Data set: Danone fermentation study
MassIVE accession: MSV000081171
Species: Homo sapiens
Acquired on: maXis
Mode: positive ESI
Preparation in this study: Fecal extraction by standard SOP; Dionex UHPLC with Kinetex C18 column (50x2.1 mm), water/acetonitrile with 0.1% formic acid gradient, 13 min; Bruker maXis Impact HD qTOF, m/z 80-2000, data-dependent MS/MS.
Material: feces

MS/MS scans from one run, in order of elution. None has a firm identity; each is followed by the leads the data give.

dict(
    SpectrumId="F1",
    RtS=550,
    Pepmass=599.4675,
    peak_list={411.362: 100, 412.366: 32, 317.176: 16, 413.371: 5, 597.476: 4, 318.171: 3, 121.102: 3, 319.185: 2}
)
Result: Ion formula probably C38H63O5+. A better scan would help confirm this. Confidence 0.71.
Peaks: 317.176: C19H25O4+; 411.362: C29H47O+

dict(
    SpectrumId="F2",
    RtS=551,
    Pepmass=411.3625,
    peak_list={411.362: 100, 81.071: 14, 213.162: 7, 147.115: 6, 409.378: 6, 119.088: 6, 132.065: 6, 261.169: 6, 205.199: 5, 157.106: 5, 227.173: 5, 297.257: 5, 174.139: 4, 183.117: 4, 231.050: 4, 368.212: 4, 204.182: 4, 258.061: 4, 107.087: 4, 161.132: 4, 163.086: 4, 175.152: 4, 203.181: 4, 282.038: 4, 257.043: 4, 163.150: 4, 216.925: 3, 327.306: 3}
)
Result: Ion formula probably C29H47O+.

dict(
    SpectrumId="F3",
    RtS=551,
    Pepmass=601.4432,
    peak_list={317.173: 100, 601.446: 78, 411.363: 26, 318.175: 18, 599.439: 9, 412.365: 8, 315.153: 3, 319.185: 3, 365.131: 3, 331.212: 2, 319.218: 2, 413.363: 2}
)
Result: Ion formula probably C37H61O6+. A better scan would help confirm this. Confidence 0.78.
Peaks: 317.173: C19H25O4+; 411.363: C29H47O+; 601.446: C37H61O6+ precursor

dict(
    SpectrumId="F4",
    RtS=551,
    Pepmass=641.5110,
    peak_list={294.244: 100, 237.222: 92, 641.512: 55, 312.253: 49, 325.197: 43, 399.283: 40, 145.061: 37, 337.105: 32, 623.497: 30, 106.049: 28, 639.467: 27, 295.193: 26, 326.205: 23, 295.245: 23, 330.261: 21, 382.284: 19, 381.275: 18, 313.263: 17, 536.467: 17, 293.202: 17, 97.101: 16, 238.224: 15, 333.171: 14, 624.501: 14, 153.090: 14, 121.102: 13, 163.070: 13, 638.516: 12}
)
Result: Ion C36H69N2O7+, likely [M+H]+ of C36H68N2O7; structure open. Confidence 0.92.
Ranked candidates for C36H68N2O7 [M+H]+: Topostin D (D640), CCCCCCCCCCCCCC(CC(=O)NCC(=O)NC(CO)C(=O)O)OC(=O)CCCCCCCCCCCC(C)C, p=0.14; CC(C)CCCCCCCCCCCC(=O)OC(CCCCCCCCCCC(C)C)CC(=O)NCC(=O)NC(CO)C(=O)O, p=0.14; NAGlySer 15:0/16:0, CCCCCCCCCCCCCCC(=O)OC(CCCCCCCC)CCCCCCC(=O)NCC(=O)NC(CO)C(=O)O, p=0.04; other, p=0.68
Peaks: 97.101: C7H13+; 106.049: C3H8NO3+; 145.061: C5H9N2O3+; 153.090: C9H13O2+; 237.222: C16H29O+; 293.202: C20H25N2+; 294.244: C18H32NO2+; 295.193: C20H25NO+•; 312.253: C18H34NO3+; 313.263: C21H33N2+; 333.171: C19H25O5+; 381.275: C21H37N2O4+; 382.284: C21H38N2O4+•; 399.283: C21H39N2O5+; 536.467: C33H62NO4+; 623.497: C36H67N2O6+ (H2O lost); 641.512: C36H69N2O7+ precursor

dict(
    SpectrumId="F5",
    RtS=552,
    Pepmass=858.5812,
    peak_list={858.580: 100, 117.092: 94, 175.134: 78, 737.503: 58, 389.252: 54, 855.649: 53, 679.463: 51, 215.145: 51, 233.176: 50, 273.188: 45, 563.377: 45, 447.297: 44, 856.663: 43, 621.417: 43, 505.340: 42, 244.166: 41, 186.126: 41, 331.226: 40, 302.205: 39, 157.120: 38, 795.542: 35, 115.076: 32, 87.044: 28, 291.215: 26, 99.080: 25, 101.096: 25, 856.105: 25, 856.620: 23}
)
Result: By mass alone: 117.092 C6H13O2+, 115.076 C6H11O2+, 87.044 C4H7O2+.

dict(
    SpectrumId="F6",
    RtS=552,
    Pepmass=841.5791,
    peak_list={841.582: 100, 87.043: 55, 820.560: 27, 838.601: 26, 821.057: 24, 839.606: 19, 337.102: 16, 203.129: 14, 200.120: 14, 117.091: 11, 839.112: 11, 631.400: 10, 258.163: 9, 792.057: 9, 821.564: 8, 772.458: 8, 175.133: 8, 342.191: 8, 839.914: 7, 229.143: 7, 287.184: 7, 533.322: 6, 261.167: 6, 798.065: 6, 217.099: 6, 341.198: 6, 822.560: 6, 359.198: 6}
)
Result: By mass alone: 117.091 C6H13O2+, 87.043 C4H7O2+.

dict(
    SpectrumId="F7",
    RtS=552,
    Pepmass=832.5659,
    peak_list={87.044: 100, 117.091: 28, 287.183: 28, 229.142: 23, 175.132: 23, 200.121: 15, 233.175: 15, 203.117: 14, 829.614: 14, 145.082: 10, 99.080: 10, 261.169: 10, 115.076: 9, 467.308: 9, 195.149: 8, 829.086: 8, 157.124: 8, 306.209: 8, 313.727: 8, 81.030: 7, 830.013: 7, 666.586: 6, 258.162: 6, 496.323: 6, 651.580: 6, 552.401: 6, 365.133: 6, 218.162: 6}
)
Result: By mass alone: 117.091 C6H13O2+, 115.076 C6H11O2+, 87.044 C4H7O2+.

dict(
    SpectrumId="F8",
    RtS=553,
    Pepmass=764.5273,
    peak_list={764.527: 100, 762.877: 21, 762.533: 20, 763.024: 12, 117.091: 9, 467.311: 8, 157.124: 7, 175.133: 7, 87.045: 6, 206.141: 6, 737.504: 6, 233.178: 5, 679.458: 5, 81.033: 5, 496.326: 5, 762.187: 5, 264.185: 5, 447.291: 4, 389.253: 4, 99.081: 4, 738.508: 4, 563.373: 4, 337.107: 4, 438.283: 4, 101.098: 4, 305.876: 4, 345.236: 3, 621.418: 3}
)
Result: Ion formula probably C43H75NO8P+. A better scan would help confirm this.

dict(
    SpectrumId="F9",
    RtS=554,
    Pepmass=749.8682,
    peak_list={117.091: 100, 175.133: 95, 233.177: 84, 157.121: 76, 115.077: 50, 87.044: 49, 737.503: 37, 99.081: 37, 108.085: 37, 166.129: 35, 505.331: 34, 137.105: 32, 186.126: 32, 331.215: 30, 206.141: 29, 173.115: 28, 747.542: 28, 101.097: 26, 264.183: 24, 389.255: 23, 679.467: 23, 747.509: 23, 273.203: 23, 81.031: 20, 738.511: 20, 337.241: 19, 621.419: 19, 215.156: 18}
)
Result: By mass alone: 101.097 C6H13O+, 99.081 C6H11O+, 87.044 C4H7O2+.

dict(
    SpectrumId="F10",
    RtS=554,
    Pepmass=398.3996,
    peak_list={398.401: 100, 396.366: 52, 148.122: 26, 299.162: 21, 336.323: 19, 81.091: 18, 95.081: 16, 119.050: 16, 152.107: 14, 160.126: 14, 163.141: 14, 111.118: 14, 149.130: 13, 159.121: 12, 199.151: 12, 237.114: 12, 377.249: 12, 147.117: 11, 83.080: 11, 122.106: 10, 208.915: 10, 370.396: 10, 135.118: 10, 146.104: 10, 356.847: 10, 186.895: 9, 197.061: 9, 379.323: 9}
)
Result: Ion formula probably C25H52NO2+. A better scan would help confirm this.

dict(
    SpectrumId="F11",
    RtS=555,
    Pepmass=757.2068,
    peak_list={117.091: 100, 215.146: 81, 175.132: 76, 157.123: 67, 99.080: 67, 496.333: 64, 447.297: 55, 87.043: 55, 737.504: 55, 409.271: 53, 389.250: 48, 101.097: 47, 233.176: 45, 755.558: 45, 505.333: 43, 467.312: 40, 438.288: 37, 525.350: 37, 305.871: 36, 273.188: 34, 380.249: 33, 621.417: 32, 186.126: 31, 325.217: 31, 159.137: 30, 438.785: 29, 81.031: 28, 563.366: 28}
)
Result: By mass alone: 157.123 C9H17O2+, 101.097 C6H13O+, 87.043 C4H7O2+.

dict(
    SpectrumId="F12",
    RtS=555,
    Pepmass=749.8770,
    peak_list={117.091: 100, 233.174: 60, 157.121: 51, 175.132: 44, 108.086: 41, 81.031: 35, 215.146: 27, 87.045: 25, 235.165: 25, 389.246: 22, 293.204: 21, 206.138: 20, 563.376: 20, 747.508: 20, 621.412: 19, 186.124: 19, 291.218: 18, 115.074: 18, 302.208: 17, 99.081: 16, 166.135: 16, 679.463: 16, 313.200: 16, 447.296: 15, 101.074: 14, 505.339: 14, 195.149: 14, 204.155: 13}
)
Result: By mass alone: 99.081 C6H11O+, 87.045 C4H7O2+.

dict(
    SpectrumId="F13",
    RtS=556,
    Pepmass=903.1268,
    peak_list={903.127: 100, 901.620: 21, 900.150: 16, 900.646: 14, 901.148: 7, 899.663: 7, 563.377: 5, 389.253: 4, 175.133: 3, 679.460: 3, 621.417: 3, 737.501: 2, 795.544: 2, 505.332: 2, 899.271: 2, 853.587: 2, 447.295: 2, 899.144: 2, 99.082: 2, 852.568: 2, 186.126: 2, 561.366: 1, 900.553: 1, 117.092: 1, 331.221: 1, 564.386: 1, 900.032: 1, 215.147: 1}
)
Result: By mass alone: 117.092 C6H13O2+.

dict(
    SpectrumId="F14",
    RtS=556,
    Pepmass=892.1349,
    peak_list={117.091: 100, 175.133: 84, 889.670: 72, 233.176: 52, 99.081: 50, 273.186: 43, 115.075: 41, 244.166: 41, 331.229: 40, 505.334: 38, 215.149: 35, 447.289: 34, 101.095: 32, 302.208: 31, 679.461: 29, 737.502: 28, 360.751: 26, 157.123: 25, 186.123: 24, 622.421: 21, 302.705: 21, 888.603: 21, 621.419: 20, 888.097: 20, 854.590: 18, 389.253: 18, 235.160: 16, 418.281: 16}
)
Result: By mass alone: 157.123 C9H17O2+, 99.081 C6H11O+.

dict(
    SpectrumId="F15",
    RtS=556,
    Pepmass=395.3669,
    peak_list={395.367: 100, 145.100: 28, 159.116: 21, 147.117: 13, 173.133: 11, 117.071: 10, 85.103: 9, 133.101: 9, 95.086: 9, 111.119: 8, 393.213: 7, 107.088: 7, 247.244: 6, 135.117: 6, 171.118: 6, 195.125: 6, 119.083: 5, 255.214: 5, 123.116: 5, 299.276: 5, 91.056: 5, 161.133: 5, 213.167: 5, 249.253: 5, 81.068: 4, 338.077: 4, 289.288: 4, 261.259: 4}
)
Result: Ion formula probably C29H47+.

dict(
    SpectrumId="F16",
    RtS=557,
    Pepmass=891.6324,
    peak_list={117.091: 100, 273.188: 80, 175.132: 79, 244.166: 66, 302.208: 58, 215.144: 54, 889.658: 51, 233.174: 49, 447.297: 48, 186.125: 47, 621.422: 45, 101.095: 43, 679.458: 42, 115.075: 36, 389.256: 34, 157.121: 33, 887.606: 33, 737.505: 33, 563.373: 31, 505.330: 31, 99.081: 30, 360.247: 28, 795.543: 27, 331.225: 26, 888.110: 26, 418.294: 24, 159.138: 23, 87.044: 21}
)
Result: By mass alone: 159.138 C9H19O2+, 99.081 C6H11O+, 87.044 C4H7O2+.

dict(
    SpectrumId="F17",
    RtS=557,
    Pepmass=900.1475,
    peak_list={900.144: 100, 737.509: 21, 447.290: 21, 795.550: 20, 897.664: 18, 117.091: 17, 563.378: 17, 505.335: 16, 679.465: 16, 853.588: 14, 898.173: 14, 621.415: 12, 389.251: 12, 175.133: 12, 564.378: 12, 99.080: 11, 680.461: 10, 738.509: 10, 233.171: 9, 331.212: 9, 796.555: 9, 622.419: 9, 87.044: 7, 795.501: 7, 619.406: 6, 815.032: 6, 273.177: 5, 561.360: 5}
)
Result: By mass alone: 87.044 C4H7O2+.

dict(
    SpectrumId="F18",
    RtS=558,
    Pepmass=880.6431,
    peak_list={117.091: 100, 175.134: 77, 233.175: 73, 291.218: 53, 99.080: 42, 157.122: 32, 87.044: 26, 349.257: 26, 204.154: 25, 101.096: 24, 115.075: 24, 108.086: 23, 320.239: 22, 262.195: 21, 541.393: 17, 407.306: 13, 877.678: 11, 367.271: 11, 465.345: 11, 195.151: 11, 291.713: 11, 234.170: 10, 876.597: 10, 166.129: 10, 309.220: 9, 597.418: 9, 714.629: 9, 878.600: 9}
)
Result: By mass alone: 87.044 C4H7O2+.

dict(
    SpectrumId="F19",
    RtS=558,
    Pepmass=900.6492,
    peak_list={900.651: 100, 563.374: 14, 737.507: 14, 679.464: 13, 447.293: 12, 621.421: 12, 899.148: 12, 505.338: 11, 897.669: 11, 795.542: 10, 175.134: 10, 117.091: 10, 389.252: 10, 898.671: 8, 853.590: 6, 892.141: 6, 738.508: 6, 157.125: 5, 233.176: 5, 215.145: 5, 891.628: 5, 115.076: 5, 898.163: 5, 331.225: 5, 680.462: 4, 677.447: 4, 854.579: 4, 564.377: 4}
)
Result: By mass alone: 117.091 C6H13O2+, 115.076 C6H11O2+.
